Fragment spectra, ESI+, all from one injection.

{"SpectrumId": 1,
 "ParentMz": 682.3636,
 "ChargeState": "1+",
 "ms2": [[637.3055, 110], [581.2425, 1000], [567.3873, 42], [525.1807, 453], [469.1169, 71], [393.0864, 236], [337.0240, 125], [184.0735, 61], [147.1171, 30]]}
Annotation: Neutral losses: C2H7N to 637.3055. Ranked ion formulas (unconfirmed): C35H58NO8P2+ 0.29. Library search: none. It comes off at 25.1 min.

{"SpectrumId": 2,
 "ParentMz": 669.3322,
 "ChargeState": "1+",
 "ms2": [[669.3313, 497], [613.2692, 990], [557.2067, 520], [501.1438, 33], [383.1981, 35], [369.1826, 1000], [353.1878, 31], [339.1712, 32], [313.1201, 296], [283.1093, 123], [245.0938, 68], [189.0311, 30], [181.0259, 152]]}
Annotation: Neutral losses: C4H8 to 613.2692. Ranked ion formulas (unconfirmed): C41H46N2NaO5+ 0.12. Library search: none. It comes off at 25.8 min.

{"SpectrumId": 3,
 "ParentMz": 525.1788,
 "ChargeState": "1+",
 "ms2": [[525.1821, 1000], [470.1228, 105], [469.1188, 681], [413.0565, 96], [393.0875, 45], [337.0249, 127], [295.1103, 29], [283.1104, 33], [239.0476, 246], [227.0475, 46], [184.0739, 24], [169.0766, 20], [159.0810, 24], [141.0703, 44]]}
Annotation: Likely formula C25H34O8P2 ([M+H]+, ion C25H35O8P2+). It comes off at 25.4 min.
Ranked candidates for C25H34O8P2 [M+H]+: 12% CC(C)(C)c1ccc(OP2(=O)OCC3(CO2)COP(=O)(Oc2ccc(C(C)(C)C)cc2)OC3)cc1 (in silico); 5% CC(C)(C)c1ccccc1OP1(=O)OCC2(CO1)COP(=O)(Oc1ccccc1C(C)(C)C)OC2 (in silico); 83% something else
Peaks: 141.0703 C11H9+; 227.0475 C10H12O4P+; 239.0476 C11H12O4P+; 283.1104 C14H20O4P+; 295.1103 C15H20O4P+; 337.0249 C11H15O8P2+; 413.0565 C17H19O8P2+; 469.1188 C21H27O8P2+ loss of C4H8; 525.1821 precursor

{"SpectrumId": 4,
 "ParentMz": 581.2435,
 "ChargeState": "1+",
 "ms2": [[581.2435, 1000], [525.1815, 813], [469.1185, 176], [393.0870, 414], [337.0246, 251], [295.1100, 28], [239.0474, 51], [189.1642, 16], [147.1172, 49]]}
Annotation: Neutral losses: C4H8 to 525.1815. Fragments with one fitting formula: 147.1172 C11H15+. Formula: undetermined. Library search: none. It comes off at 24.9 min.

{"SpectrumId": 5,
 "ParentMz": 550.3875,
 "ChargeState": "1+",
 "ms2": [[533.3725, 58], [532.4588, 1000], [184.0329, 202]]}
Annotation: Composition C28H57NO7P+; not identified further. A better scan would help confirm this. Some main peaks are unassigned, so the spectrum may be mixed. It comes off at 26.3 min.

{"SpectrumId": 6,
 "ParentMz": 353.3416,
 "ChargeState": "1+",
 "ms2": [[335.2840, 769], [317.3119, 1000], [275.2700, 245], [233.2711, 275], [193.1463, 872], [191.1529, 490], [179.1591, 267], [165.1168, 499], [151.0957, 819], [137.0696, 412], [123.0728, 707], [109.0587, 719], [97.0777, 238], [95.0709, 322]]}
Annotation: Composition C23H45O2+; not identified further. A better scan would help confirm this. Some main peaks are unassigned, so the spectrum may be mixed. It comes off at 25.4 min.

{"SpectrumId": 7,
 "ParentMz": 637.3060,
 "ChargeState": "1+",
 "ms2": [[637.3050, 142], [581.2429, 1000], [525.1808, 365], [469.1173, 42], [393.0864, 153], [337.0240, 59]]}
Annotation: Neutral losses: C4H8 to 581.2429. Ranked ion formulas (unconfirmed): C27H50NaO15+ 0.36. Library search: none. It comes off at 25.9 min.

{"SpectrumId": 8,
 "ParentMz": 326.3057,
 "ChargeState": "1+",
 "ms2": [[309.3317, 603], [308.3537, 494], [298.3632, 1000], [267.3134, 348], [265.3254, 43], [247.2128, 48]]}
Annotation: Composition C20H40NO2+; not identified further. Some main peaks are unassigned, so the spectrum may be mixed. It comes off at 25.8 min.

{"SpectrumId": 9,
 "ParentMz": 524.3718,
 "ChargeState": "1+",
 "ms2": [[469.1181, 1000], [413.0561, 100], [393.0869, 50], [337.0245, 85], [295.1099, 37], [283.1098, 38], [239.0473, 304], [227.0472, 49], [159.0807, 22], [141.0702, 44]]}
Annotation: Composition C26H55NO7P+; not identified further. Some main peaks are unassigned, so the spectrum may be mixed. It comes off at 25.5 min.

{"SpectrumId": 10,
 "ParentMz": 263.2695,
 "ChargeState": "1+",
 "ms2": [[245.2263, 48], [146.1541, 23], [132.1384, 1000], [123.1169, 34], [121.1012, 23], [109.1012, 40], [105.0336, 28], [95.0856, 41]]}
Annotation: Best ion formula, uncertain: C14H35N2O2+. It comes off at 26.2 min.
Peaks: 95.0856 C7H11+; 109.1012 C8H13+; 132.1384 C7H18NO+

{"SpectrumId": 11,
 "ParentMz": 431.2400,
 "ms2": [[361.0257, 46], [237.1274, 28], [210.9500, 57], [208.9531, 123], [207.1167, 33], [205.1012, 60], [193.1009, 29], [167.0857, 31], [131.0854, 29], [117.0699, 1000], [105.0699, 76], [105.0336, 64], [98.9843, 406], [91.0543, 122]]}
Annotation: Fragments with one fitting formula: 117.0699 C9H9+, 105.0699 C8H9+, 91.0543 C7H7+. Ranked ion formulas (unconfirmed): C18H40O9P+ 0.21. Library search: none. It comes off at 26.1 min.

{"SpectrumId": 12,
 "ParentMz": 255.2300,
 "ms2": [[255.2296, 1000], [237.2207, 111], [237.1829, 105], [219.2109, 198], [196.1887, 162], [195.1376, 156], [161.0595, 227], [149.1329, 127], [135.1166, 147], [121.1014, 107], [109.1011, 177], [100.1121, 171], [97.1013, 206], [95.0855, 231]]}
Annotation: Neutral losses: H2O to 237.2207. Fragments with one fitting formula: 109.1011 C8H13+, 95.0855 C7H11+. Formula: undetermined. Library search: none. It comes off at 24.5 min.

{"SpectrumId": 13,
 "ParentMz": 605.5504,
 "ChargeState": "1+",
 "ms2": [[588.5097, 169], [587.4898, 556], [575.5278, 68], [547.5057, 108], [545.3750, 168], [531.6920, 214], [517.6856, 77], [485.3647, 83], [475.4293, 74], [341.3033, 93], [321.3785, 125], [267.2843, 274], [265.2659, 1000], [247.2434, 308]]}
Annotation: Composition C39H73O4+; not identified further. A better scan would help confirm this. It comes off at 24.5 min.

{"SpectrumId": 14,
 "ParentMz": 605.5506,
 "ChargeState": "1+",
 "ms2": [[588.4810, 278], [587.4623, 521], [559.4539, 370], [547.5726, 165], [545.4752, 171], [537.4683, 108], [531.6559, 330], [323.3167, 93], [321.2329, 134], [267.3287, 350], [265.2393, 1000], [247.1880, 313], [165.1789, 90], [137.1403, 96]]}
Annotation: Composition C39H73O4+; not identified further. A better scan would help confirm this. It comes off at 25.6 min.

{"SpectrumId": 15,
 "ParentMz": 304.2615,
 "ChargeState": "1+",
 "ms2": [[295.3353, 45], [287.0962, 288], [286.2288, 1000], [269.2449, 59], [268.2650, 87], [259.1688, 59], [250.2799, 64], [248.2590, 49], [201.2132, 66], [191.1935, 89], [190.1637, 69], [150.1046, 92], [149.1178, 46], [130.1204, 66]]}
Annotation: Composition C18H35NNaO+; not identified further. Another ion of the same compound would help confirm this. It comes off at 26.7 min.

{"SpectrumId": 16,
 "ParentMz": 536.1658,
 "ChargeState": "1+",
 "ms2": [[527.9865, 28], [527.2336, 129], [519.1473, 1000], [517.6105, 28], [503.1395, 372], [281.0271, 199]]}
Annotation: Likely siloxane background ion. A better scan would help confirm this. It comes off at 26.0 min.

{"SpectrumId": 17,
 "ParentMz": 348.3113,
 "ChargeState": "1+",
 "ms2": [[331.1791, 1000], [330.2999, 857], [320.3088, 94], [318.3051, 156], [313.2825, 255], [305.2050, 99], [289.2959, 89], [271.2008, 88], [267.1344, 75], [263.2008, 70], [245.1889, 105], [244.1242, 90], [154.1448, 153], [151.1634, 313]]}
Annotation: Best ion formula, uncertain: C19H42NO4+. A better scan would help confirm this. It comes off at 26.8 min.

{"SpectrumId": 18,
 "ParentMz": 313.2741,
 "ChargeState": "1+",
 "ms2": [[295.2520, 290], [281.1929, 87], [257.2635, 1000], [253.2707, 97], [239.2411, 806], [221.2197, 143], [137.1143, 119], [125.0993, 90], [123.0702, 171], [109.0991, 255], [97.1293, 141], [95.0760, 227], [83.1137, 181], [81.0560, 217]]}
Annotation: Composition C19H37O3+; not identified further. A better scan would help confirm this. Some main peaks are unassigned, so the spectrum may be mixed. It comes off at 26.6 min.

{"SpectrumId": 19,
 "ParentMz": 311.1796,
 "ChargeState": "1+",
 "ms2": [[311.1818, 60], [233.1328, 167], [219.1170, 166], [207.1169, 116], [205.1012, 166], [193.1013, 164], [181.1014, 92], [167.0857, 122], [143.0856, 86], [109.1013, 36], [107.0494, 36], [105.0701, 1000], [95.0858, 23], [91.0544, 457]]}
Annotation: Neutral losses: C6H6 to 233.1328. Ranked ion formulas (unconfirmed): C24H23+ 0.78; C16H27N2O2S+ 0.21. Under C24H23+: fragments: 233.1328 C18H17+, 219.1170 C17H15+, 207.1169 C16H15+, 205.1012 C16H13+, 193.1013 C15H13+, 181.1014 C14H13+, 167.0857 C13H11+, 143.0856 C11H11+, 105.0701 C8H9+, 91.0544 C7H7+. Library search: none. It comes off at 26.1 min.

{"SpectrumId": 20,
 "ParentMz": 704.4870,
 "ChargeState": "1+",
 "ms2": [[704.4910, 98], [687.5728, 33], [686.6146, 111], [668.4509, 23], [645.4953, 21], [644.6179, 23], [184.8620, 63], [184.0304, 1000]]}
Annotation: Ranked ion formulas (unconfirmed): C37H71NO9P+ 0.30. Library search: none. It comes off at 26.8 min.

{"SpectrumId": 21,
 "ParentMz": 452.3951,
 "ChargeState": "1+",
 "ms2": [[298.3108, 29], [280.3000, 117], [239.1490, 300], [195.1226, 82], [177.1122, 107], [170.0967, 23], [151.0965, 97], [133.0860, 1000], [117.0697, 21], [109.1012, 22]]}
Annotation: [M+NH4]+ of C24H50O6; a weak lead is CCCCCCCCCCCCCCOCCOCCOCCOCCOCCO or something close to it. Likely class: Organooxygen compounds. It comes off at 24.9 min.
Ranked candidates for C24H50O6 [M+NH4]+: 55% CCCCCCCCCCCCCCOCCOCCOCCOCCOCCO; 45% something else
Peaks: 151.0965 C6H15O4+; 195.1226 C8H19O5+; 239.1490 C10H23O6+

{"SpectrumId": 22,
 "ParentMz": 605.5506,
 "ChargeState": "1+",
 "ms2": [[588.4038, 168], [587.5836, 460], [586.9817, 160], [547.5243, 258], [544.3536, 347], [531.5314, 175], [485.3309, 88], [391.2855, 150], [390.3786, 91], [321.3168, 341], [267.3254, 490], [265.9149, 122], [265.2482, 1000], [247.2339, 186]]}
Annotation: Best ion formula, uncertain: C39H73O4+. It comes off at 26.6 min.

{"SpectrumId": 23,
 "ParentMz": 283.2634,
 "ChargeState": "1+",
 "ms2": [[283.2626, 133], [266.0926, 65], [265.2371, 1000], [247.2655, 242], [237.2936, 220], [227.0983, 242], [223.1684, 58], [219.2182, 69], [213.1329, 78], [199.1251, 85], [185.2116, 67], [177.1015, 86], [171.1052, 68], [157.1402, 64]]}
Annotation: Best ion formula, uncertain: C18H35O2+. Some main peaks are unassigned, so the spectrum may be mixed. It comes off at 25.5 min.

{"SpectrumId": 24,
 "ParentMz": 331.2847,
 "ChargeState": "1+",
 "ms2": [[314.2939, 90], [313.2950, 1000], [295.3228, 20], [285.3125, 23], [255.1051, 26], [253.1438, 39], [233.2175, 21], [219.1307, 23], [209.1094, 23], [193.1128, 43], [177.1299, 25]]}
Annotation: Best ion formula, uncertain: C19H39O4+. Another ion of the same compound would help confirm this. Some main peaks are unassigned, so the spectrum may be mixed. It comes off at 26.7 min.

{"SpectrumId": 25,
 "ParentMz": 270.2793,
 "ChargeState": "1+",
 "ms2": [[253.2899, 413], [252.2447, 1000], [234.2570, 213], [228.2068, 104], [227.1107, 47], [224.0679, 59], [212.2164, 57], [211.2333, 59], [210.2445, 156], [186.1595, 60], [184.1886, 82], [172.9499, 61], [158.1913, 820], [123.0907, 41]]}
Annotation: Best ion formula, uncertain: C17H36NO+. It comes off at 25.5 min.
Peaks: 158.1913 C10H24N+

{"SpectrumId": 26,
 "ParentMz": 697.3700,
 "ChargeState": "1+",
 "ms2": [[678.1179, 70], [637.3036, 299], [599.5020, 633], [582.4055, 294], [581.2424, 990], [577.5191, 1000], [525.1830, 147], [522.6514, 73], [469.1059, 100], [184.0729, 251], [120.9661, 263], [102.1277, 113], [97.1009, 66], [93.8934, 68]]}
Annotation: Fragments with one fitting formula: 102.1277 C6H16N+, 97.1009 C7H13+. Formula: undetermined. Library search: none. It comes off at 25.0 min.

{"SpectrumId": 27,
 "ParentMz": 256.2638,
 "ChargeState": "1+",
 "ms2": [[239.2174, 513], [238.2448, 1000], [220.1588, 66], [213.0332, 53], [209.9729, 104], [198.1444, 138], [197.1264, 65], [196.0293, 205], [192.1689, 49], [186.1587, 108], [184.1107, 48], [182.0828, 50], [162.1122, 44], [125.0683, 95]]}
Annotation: Best ion formula, uncertain: C16H34NO+. A better scan would help confirm this. It comes off at 26.5 min.

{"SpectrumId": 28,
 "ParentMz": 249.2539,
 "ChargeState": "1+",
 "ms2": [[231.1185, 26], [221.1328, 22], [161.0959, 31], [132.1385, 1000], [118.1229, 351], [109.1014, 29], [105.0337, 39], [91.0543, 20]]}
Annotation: Fragments with one fitting formula: 132.1385 C7H18NO+, 118.1229 C6H16NO+. Formula: undetermined. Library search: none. It comes off at 26.8 min.

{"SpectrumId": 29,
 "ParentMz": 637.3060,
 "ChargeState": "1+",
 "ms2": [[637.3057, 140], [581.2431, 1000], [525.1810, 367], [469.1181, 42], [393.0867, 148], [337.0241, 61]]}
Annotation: Neutral losses: C4H8 to 581.2431. Ranked ion formulas (unconfirmed): C29H49O15+ 0.84. The first would be C29H48O15 as [M+H]+. Under C29H49O15+: fragment formulas: 581.2431 C25H41O15+, 525.1810 C21H33O15+, 469.1181 C17H25O15+, 393.0867 C11H21O15+, 337.0241 C7H13O15+. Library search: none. It comes off at 24.8 min.

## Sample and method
Species: Homo sapiens
MS platform: LTQ Orbitrap Velos
Material: primary human airway epithelial cells
Extract: MPLEx chloroform/methanol, lipid phase
Time: 12 h
Treatment: icMERS-CoV infection
Method: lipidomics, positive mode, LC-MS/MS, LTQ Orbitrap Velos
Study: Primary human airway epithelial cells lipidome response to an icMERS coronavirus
